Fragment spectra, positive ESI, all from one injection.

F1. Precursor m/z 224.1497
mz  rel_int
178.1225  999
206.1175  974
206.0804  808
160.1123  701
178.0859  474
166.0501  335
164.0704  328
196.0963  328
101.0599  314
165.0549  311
Best ion formula, uncertain: C9H22NO5+. Another ion of the same compound would help confirm this. RT = 133 s

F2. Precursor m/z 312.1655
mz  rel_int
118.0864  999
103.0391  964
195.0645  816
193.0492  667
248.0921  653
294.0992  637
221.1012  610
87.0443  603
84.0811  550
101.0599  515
Best ion formula, uncertain: C12H26NO8+. RT = 141 s.
Fragment ions: 195.0645: C10H11O4+ | 103.0391: C4H7O3+ | 101.0599: C5H9O2+ | 87.0443: C4H7O2+

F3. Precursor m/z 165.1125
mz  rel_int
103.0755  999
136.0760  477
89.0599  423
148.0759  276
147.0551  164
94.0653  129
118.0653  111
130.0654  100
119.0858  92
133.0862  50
Likely Triethylene glycol monomethyl ether, COCCOCCOCCO (C7H16O4, [M+H]+). RT = 133 s.
Candidates for C7H16O4 [M+H]+, with the chance of each: Triethylene glycol monomethyl ether, COCCOCCOCCO (0.73) | not listed (0.27)
Fragment ions: 103.0755: C5H11O2+ (C2H6O2 lost) | 89.0599: C4H9O2+ (C3H8O2 lost)

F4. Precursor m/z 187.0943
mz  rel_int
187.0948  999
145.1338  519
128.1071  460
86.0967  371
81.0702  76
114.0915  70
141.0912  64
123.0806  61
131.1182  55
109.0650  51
By mass alone: 114.0915 C6H12NO+. RT = 130 s

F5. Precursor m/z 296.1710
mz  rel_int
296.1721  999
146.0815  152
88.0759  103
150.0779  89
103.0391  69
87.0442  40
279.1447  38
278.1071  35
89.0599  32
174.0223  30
Best ion formula, uncertain: C12H26NO7+. Another ion of the same compound would help confirm this. RT = 132 s.
Fragment ions: 296.1721: precursor | 279.1447: C12H23O7+ (NH3 lost) | 103.0391: C4H7O3+ | 89.0599: C4H9O2+ | 87.0442: C4H7O2+

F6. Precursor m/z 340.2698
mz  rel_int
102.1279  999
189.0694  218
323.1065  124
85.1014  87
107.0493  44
Best ion formula, uncertain: C16H38NO6+. RT = 144 s.
Fragment ions: 107.0493: C7H7O+ | 85.1014: C6H13+

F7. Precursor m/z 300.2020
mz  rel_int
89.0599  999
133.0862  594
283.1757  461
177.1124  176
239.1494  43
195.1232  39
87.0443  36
Likely Hexaethylene glycol, OCCOCCOCCOCCOCCOCCO (C12H26O7, [M+NH4]+). RT = 141 s.
Candidates for C12H26O7 [M+NH4]+, with the chance of each: Hexaethylene glycol, OCCOCCOCCOCCOCCOCCO (0.77) | not listed (0.23)
Fragment ions: 283.1757: C12H27O7+ (NH3 lost) | 239.1494: C10H23O6+ (C2H7NO lost) | 89.0599: C4H9O2+

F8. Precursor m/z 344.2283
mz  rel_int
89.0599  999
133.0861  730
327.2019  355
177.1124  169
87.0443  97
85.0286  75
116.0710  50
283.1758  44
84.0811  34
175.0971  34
[M+NH4]+ of C14H30O8; best candidate, uncertain: heptaethylene glycol, OCCOCCOCCOCCOCCOCCOCCO. RT = 144 s.
Candidates for C14H30O8 [M+NH4]+, with the chance of each: heptaethylene glycol, OCCOCCOCCOCCOCCOCCOCCO (0.55) | not listed (0.45)
Fragment ions: 327.2019: C14H31O8+ (NH3 lost) | 283.1758: C12H27O7+ (C2H7NO lost) | 177.1124: C8H17O4+ | 89.0599: C4H9O2+ | 87.0443: C4H7O2+ | 85.0286: C4H5O2+

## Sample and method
Source given for the study: environmental samples
Instrument: Q Exactive
Material: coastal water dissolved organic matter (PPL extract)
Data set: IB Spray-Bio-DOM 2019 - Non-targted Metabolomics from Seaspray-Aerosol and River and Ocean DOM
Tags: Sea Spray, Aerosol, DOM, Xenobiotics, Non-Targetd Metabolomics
